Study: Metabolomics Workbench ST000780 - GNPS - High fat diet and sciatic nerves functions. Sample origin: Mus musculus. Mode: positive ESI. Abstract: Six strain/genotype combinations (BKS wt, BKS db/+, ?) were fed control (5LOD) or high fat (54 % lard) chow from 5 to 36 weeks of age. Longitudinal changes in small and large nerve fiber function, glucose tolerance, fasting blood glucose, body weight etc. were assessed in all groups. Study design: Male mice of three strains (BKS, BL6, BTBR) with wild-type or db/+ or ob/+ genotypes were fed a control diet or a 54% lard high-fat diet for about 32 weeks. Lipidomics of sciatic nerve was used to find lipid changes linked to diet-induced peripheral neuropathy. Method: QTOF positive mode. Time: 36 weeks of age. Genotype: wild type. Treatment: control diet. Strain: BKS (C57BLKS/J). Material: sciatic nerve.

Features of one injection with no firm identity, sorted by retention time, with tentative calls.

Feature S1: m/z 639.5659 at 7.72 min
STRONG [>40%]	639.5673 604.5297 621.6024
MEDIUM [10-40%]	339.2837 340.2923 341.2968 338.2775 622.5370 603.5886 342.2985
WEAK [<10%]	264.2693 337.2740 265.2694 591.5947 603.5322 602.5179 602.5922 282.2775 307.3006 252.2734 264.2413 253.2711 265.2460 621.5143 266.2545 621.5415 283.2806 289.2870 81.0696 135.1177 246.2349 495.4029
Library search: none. No formula scored well. Neutral losses: H2O + NH3 to 604.5297, HCl to 603.5886.

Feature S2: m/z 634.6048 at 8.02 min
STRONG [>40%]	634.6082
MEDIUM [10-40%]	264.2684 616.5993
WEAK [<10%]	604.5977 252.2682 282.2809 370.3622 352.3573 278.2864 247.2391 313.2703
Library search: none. No formula scored well. Neutral losses: H2O to 616.5993, CH2O to 604.5977.

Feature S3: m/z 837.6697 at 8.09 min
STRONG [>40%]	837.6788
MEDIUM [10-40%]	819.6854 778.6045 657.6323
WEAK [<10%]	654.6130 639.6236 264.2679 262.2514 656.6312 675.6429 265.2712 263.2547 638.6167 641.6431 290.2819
Best ion formula, uncertain: C47H93N2NaO6P+. What was isolated is the M+2 isotope of that ion.

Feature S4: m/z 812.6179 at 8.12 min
STRONG [>40%]	650.6400 632.6298
MEDIUM [10-40%]	794.6763
WEAK [<10%]	284.2951 [C18H38NO+] 614.6193 [C40H81NNaO+ loss of C4H7O7P] 302.3056 [C18H40NO2+] 266.2843 631.6189 630.6075 366.3731 262.2535 263.2567 648.5612 264.2644 810.0849
A weak lead: PC 36:0, C44H88NO8P, [M+Na]+. This ion alone may not settle the call.

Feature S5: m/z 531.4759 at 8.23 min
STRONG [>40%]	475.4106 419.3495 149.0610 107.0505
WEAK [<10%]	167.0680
Ion formula C35H63O3+; adduct and structure open. A better scan would help confirm this.

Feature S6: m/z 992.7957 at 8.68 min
STRONG [>40%]	992.8022 [C59H111NO8P+ (precursor)] 308.2936 [C20H38NO+] 587.5386 [C39H71O3+]
MEDIUM [10-40%]	726.5416 [C41H77NO7P+]
WEAK [<10%]	306.2798 [C20H36NO+] 310.3145 589.5549 [C39H73O3+] 845.6859 724.5339 [C41H75NO7P+] 896.6962 689.6294 305.2821 307.3041 184.0728 624.3882 845.6522 287.2704 974.7009 282.2774 845.7150 589.5721 844.6667 896.7443
Likely formula C59H110NO8P ([M+H]+, ion C59H111NO8P+).
Ranked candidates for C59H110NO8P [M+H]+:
  CCCCC=CCCCCCCCCCCCCOCC(COP(=O)(O)OCCNC(=O)CCCCCCCC=CCCCCCCCC)OC(=O)CCCCCCCC=CCC=CCCCCC (0.30)
  other (0.70)

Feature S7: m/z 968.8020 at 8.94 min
STRONG [>40%]	968.7977 [C57H111NO8P+ (precursor)] 282.2802 [C18H36NO+]
MEDIUM [10-40%]	589.5558 [C39H73O3+] 910.7360 [C54H103O8P+•] 700.5262 [C39H75NO7P+] 493.3835 607.5724
WEAK [<10%]	774.6024 [C43H85NO8P+ loss of C14H26] 908.7033 310.3102 [C20H40NO+] 503.4127 [C32H55O4+] 562.5313 [C33H73NO3P+] 908.6431 383.2454 563.5347 812.6193 [C46H87NO8P+ loss of C11H24] 491.3709 509.3830 353.2386 589.5369 465.3471 465.3709 823.6418 [C48H90NO7P+•] 774.6423 [C44H89NO7P+ loss of C13H22O] 421.3313 [C26H45O4+] 532.5318 910.6965 344.0951 327.0771 728.5653 [C41H79NO7P+] 463.3401 561.5471 858.7052 855.6516 852.6735 794.5878
Likely formula C57H110NO8P ([M+H]+, ion C57H111NO8P+).
Ranked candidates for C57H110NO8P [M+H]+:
  CCCCCCCCC=CCCCCCCCC(=O)OC(COC=CCCCCCCCCCCCCCCCC)COP(=O)(O)OCCNC(=O)CCCCCCCCCCCCCCC (0.23)
  CCCCCCCCC=CCCCCCCCCCC(=O)OC(COC=CCCCCCCCCCCCCCC)COP(=O)(O)OCCNC(=O)CCCCCCCCCCCCCCC (0.06)
  CCCCCCC=CCCCCCCCCCC(=O)OC(COC=CCCCCCCCCCCCCCCCC)COP(=O)(O)OCCNC(=O)CCCCCCCCCCCCCCC (0.04)
  CCCCCCCCCCCC=CCCCCC(=O)OC(COC=CCCCCCCCCCCCCCCCC)COP(=O)(O)OCCNC(=O)CCCCCCCCCCCCCCC (0.03)
  CCCCCCC=CCCCCCCCC(=O)OC(COC=CCCCCCCCCCCCCCCCCCC)COP(=O)(O)OCCNC(=O)CCCCCCCCCCCCCCC (0.03)
  other (0.61)

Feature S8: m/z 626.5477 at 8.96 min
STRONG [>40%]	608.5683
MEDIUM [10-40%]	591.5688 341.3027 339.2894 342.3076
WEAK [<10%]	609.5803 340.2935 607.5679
Reads as inorganic or metal-containing ion.

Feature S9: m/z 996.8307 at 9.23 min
STRONG [>40%]	310.3100 [C20H40NO+] 589.5530 [C39H73O3+] 978.8311 [C59H113NO7P+ loss of H2O]
MEDIUM [10-40%]	872.7049 728.5583 [C41H79NO7P+] 493.3770 588.5398 979.8215 894.6805 936.6204 504.3433 835.6246 961.8292 715.6545 873.7225 503.4134 936.6580
WEAK [<10%]	938.7592 [C55H105NO8P+ loss of C4H10] 892.1856 491.3740 [C30H51O5+] 338.3426 [C22H44NO+] 383.2470 507.3641 587.5459 591.5673 590.5578 936.6984 802.7086 [C47H97NO6P+ loss of C12H18O2] 308.2963 [C20H38NO+] 617.5887 [C41H77O3+] 282.2793 [C18H36NO+] 578.5462 894.7216 596.5510 592.5724 711.6238
Best ion formula, uncertain: C59H115NO8P+.

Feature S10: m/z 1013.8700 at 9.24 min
STRONG [>40%]	996.8342 [C59H115NO8P+ loss of NH3] 310.3112 [C20H40NO+] 589.5546
MEDIUM [10-40%]	872.7085 [C50H99NO8P+ loss of C9H19N] 728.5567 [C41H79NO7P+]
WEAK [<10%]	873.7095 [C49H98N2O8P+ loss of C10H20] 282.2775 338.3440 [C22H44NO+] 995.8517 [C59H116N2O7P+ loss of H2O] 617.5865 307.3007 996.6603 978.8303 585.5613 732.5610 401.2844 819.6841 546.5302 561.5308 898.7239 996.7482 591.5726 560.5740 567.5474 730.5707 184.0748 990.8174 308.2932 996.6296 428.3038 995.8148 592.5531 978.7979 427.2988 265.2594
Best ion formula, uncertain: C59H118N2O8P+.
Ranked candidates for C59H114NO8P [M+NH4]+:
  CCCCCCCCC=CCCCCCCCCOCC(COP(=O)(O)OCCNC(=O)CCCCCCCCCCCCCCCCC)OC(=O)CCCCCCCC=CCCCCCCCC (0.15)
  other (0.85)

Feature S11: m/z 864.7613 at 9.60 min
STRONG [>40%]	864.7620 [C53H102NO7+ (precursor)] 591.4982 [C37H67O5+]
MEDIUM [10-40%]	577.5175 [C37H69O4+] 565.4827 [C35H65O5+] 549.4882 [C35H65O4+] 847.7360 [C53H99O7+ loss of NH3]
WEAK [<10%]	593.5142 [C37H69O5+] 551.5015 [C35H67O4+] 573.4875 619.5296 [C39H71O5+] 575.5010 [C37H67O4+] 597.4893 829.7288 [C53H97O6+ loss of H2O + NH3] 599.5015 601.5172 547.4695 519.4391 563.4670 567.4384 465.3581 543.4386 493.3927 451.3804 313.2748 569.4565 449.3653 263.2390 605.5516 311.2540
Best ion formula, uncertain: C53H102NO7+.

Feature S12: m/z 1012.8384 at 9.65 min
STRONG [>40%]	1012.8343
MEDIUM [10-40%]	313.2743 551.5034 577.5182
WEAK [<10%]	427.3050 339.2906 549.4853 401.2901 612.5921 409.2957 429.3214 569.5119 640.6224 311.2601 265.2533 594.5823 977.8545 383.2781 391.2850 595.5332 739.5709 373.2742 239.2373 285.2435 341.3062 1009.5845 995.8438 994.8632 567.4966 411.3134 622.6163 267.2661 995.8817 665.5339 977.7892
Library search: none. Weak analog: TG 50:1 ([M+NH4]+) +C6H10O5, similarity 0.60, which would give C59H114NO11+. No formula scored well.

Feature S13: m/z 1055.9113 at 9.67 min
STRONG [>40%]	1038.8864 [C62H120NO10+ loss of NH3] 612.5916 [C38H78NO4+]
MEDIUM [10-40%]	1055.8992 1020.8741 594.5801 [C38H76NO3+] 638.6057 [C40H80NO4+]
WEAK [<10%]	640.6221 [C40H82NO4+] 620.5944 622.6114 401.2900 610.5773 602.5828 858.8190 264.2688 1002.8614
Best ion formula, uncertain: C62H123N2O10+. This ion alone may not settle the call.

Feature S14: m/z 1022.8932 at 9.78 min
STRONG [>40%]	1022.8913 [C62H120NO9+ (precursor)] 1004.8811 [C62H118NO8+ loss of H2O]
MEDIUM [10-40%]	596.5964 [C38H78NO3+] 578.5850 [C38H76NO2+] 624.6282 [C40H82NO3+] 604.6001 [C40H78NO2+]
WEAK [<10%]	622.6125 [C40H80NO3+] 606.6165 [C40H80NO2+] 264.2688 [C18H34N+] 576.5699 [C38H74NO2+] 195.0365 900.7411 427.3053 [C24H43O6+] 594.5786 586.5881 603.5920 650.6415 558.5634 284.2941 632.6304 265.2634 196.0385 588.6074 561.5248 560.5771 266.2814 282.2799 1019.6330 740.6387 184.0747 312.3248 739.6295
A weak lead: HexCer 56:2;O3, C62H119NO9, [M+H]+.

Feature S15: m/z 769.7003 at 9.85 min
STRONG [>40%]	769.6995
MEDIUM [10-40%]	523.4612 524.4653 496.4367 495.4311 497.4454 522.4573
WEAK [<10%]	552.4944 498.4504 551.4957 494.4254 580.5222 550.4901 579.5246 469.4185 525.4784 526.4817 470.4179 468.4135 521.4572 493.4261 578.5103 467.4067 549.4842 554.5118 184.1784 752.6601
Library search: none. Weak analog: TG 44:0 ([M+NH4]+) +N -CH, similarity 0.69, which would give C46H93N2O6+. No formula scored well.

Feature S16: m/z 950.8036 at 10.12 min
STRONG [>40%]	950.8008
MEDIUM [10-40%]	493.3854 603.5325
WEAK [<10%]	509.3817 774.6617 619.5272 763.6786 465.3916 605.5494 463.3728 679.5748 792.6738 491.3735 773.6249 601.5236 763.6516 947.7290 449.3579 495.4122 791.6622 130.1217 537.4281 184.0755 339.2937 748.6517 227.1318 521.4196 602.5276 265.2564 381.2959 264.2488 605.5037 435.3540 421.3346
Best ion formula, uncertain: C61H106NO6+.
